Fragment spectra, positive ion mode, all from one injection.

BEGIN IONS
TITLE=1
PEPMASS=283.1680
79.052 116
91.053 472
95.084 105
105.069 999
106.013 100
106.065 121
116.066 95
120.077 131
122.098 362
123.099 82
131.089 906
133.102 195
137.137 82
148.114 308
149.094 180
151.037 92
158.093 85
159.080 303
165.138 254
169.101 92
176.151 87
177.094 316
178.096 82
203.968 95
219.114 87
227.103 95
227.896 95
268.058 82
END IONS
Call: By mass alone: 133.102 C10H13+, 106.065 C7H8N+. Retention 2.7 min.

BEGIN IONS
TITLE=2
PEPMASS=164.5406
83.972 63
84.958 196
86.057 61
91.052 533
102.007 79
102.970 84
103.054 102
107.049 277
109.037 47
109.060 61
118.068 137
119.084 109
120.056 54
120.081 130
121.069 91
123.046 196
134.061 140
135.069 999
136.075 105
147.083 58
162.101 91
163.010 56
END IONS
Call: Not annotated. Retention 3.1 min.

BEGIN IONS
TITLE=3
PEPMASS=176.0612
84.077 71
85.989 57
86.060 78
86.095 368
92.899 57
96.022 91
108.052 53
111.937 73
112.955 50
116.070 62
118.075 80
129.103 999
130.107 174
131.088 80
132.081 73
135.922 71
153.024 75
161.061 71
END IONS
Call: By mass alone: 116.070 C5H10NO2+. Retention 3.1 min.

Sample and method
MS platform: maXis
Sample: method: maXis Q-ToF LC-MS/MS; run type: standard; material: synthetic conjugated bile acid mixture (bile acids CA, CDCA, DCA, HDCA, UDCA, muricholic acids with amino acids)
Data set: Synthetic Conjugated Bile Acid Mixtures qtof
Accession: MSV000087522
